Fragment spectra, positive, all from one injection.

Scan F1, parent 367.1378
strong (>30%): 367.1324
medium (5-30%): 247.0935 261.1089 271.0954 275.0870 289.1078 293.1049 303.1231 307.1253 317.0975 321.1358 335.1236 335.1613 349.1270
Losses from the precursor: H2O to 349.1270. Formula: undetermined. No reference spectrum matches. RT 4.5 min.

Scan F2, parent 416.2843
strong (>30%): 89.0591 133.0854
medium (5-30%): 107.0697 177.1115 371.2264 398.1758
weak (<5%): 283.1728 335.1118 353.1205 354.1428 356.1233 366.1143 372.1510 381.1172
Likely formula C18H38O9 ([M+NH4]+, ion C18H42NO9+). Likely class: Organooxygen compounds. RT 3.2 min.
Peak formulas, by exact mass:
89.0591 C4H9O2+
107.0697 C4H11O3+
133.0854 C6H13O3+
177.1115 C8H17O4+
371.2264 C16H35O9+ loss of C2H7N
Ranked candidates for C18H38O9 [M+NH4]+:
41% 3,6,9,12,15,18,21,24-octaoxahexacosan-1-ol, CCOCCOCCOCCOCCOCCOCCOCCOCCO
59% other

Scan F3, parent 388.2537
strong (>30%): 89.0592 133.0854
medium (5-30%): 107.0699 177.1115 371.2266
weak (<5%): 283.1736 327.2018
[M+NH4]+ of C16H34O9, probably Octaethylene glycol, OCCOCCOCCOCCOCCOCCOCCOCCO. Likely class: Organooxygen compounds. RT 3.2 min.
Peak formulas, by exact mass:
89.0592 C4H9O2+ (*CCOCCO)
107.0699 C4H11O3+ (*OCCOCCO)
133.0854 C6H13O3+ (*CCOCCOCCO)
177.1115 C8H17O4+ (*CCOCCOCCOCCO)
371.2266 C16H35O9+ loss of NH3
Ranked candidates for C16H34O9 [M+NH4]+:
89% Octaethylene glycol, OCCOCCOCCOCCOCCOCCOCCOCCO
11% other

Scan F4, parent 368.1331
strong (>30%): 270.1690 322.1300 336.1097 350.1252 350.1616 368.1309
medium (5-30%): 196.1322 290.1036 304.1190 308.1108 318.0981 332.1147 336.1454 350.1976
Tentative composition C17H22NO8+. This spectrum alone may not be enough to confirm it. RT 3.0 min.

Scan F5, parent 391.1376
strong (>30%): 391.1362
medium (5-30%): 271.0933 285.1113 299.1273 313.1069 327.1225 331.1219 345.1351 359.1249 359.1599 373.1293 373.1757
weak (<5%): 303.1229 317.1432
Composition C20H23O8+; not identified further. A better scan would help confirm this. RT 4.6 min.

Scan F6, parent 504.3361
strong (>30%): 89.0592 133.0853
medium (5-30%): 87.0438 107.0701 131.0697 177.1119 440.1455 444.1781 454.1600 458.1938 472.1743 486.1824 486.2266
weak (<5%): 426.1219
Likely formula C22H46O11 ([M+NH4]+, ion C22H50NO11+). Likely class: Organooxygen compounds. A better scan would help confirm this. RT 3.7 min.
Peak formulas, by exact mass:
87.0438 C4H7O2+
89.0592 C4H9O2+
107.0701 C4H11O3+
131.0697 C6H11O3+
133.0853 C6H13O3+
177.1119 C8H17O4+
Ranked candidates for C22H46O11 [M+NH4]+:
7% CCOCCOCCOCCOCCOCCOCCOCCOCCOCCOCCO
5% OCCOCCOCCOCCOCCCCOCCOCCOCCOCCOCCO
88% other

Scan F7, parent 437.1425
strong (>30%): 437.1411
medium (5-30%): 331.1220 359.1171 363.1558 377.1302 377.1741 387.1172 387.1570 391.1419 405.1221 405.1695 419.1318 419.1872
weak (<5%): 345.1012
Composition C21H25O10+; not identified further. A better scan would help confirm this. RT 4.2 min.

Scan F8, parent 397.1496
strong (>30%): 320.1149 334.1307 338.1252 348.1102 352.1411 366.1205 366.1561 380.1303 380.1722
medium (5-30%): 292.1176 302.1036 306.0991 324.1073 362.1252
Likely metal adduct ion. A better scan would help confirm this. RT 3.4 min.

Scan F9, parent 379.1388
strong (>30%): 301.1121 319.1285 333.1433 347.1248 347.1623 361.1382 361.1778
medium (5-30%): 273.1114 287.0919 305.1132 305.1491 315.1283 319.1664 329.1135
Composition C19H23O8+; not identified further. A better scan would help confirm this. RT 3.9 min.

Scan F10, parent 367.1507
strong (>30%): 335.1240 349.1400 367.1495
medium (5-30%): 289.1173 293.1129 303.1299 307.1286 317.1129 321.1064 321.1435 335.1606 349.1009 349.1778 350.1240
Tentative composition C20H24NaO5+. A better scan would help confirm this. RT 3.2 min.
Peak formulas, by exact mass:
293.1129 C17H18NaO3+ loss of C3H6O2
307.1286 C18H20NaO3+ loss of C2H4O2
335.1240 C19H20NaO4+ loss of CH4O
349.1400 C20H22NaO4+ loss of H2O
367.1495 C20H24NaO5+ precursor

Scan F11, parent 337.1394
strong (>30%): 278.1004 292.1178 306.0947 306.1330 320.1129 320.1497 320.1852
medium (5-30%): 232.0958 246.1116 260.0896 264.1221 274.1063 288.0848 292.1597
Reads as calcium adduct ion (CaC13H26N2O4Na+). RT 3.2 min.

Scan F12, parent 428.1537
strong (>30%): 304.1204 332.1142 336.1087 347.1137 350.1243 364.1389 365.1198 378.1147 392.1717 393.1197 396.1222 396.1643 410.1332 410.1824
Tentative composition C19H26NO10+. This spectrum alone may not be enough to confirm it. RT 3.2 min.

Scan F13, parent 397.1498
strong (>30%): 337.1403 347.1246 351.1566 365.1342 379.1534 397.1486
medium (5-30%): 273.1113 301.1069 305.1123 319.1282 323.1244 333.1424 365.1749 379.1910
Likely metal adduct ion. RT 3.8 min.

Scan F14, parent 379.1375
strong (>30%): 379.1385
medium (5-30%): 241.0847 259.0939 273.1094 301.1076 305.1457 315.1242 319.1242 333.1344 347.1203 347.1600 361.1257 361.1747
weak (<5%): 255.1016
Composition C19H23O8+; not identified further. A better scan would help confirm this. RT 4.6 min.

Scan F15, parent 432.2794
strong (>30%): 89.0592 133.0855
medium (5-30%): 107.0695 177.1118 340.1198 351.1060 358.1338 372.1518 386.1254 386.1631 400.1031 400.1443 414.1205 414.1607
Tentative composition C18H42NO10+. Another ion of the same compound would help confirm this. RT 3.5 min.
Peak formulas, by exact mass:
89.0592 C4H9O2+
107.0695 C4H11O3+
133.0855 C6H13O3+
177.1118 C8H17O4+

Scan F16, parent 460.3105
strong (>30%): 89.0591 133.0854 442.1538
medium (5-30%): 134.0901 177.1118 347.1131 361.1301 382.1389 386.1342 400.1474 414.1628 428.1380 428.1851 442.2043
Tentative composition C20H46NO10+. A better scan would help confirm this. RT 3.5 min.

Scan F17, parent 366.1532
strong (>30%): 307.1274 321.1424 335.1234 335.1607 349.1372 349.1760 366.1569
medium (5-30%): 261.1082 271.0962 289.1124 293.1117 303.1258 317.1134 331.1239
Tentative composition C18H24NO7+. Much of the strong signal is not assigned to this ion. RT 3.6 min.

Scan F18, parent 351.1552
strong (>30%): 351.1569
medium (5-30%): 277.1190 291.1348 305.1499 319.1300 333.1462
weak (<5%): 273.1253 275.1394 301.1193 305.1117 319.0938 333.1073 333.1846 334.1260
Tentative composition C20H24NaO4+. A better scan would help confirm this. RT 3.3 min.
Peak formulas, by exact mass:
273.1253 C20H17O+ loss of H7NaO3
275.1394 C18H20NaO+ loss of C2H4O3
277.1190 C17H18NaO2+ loss of C3H6O2
291.1348 C18H20NaO2+ loss of C2H4O2
305.1499 C19H22NaO2+ loss of CH2O2
319.1300 C19H20NaO3+ loss of CH4O
351.1569 C20H24NaO4+ precursor

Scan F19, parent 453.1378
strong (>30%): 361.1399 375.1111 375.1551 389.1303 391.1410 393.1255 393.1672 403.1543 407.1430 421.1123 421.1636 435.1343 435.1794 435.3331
Formula: undetermined. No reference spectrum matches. RT 3.9 min.

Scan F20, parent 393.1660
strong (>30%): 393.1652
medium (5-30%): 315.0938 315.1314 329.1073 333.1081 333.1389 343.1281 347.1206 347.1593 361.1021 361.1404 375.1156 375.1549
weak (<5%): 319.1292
Tentative composition C22H26NaO5+. A better scan would help confirm this. RT 3.1 min.

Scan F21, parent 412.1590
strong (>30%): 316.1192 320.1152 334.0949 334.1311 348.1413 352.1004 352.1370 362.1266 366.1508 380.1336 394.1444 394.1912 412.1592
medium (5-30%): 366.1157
Tentative composition C19H26NO9+. A better scan would help confirm this. RT 3.3 min.

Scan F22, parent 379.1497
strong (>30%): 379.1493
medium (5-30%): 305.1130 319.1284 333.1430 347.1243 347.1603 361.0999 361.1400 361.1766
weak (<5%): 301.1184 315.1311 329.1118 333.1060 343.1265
Likely formula C21H24O5 ([M+Na]+, ion C21H24NaO5+). A better scan would help confirm this. RT 3.0 min.
Peak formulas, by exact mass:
301.1184 C19H18NaO2+ loss of C2H6O3
305.1130 C18H18NaO3+ loss of C3H6O2
319.1284 C19H20NaO3+ loss of C2H4O2
347.1243 C20H20NaO4+ loss of CH4O
361.1400 C21H22NaO4+ loss of H2O
379.1493 C21H24NaO5+ precursor

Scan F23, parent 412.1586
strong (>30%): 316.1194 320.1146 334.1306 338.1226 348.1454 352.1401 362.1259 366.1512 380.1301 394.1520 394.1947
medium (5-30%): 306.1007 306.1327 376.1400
Tentative composition C19H26NO9+. Another ion of the same compound would help confirm this. RT 3.9 min.

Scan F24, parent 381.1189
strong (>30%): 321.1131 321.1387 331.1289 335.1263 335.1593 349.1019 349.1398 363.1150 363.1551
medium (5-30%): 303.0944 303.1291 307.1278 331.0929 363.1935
Likely metal adduct ion. RT 3.4 min.

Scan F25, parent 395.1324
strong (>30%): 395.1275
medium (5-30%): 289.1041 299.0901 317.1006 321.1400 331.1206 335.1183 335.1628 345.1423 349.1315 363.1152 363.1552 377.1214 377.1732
Losses from the precursor: H2O to 377.1214. Formula: undetermined. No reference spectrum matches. RT 4.4 min.

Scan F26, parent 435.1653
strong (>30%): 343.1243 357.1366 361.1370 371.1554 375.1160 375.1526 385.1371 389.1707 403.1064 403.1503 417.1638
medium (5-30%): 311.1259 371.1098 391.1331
Tentative composition C23H23N4O5+. A better scan would help confirm this. RT 4.3 min.

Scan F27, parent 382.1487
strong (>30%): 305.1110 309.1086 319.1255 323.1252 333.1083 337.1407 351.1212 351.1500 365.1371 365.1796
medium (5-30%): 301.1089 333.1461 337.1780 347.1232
Tentative composition C18H24NO8+. Another ion of the same compound would help confirm this. Much of the strong signal is not assigned to this ion. RT 3.6 min.

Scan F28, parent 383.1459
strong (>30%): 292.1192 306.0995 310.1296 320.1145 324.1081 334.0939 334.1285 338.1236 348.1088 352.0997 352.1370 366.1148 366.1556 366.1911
Losses from the precursor: H2O + NH3 to 348.1088, CH3NO to 338.1236. Formula: undetermined. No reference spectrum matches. RT 3.0 min.

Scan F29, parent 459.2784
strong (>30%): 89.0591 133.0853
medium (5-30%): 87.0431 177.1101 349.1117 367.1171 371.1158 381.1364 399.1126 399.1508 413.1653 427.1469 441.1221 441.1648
[M+H]+ of C20H42O11, probably decaethylene glycol, OCCOCCOCCOCCOCCOCCOCCOCCOCCOCCO. Likely class: Organooxygen compounds. RT 3.7 min.
Peak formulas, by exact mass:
87.0431 C4H7O2+
89.0591 C4H9O2+ (*CCOCCO)
133.0853 C6H13O3+ (*CCOCCOCCO)
Ranked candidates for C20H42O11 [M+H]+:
79% decaethylene glycol, OCCOCCOCCOCCOCCOCCOCCOCCOCCOCCO
21% other

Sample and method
Source given for the study: environmental samples
Instrument: Q Exactive
Material: deep seawater dissolved organic matter
Setting: Station M, Pacific, deep water (>500 m)
Project: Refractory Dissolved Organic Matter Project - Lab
Keywords: dissolved organic matter
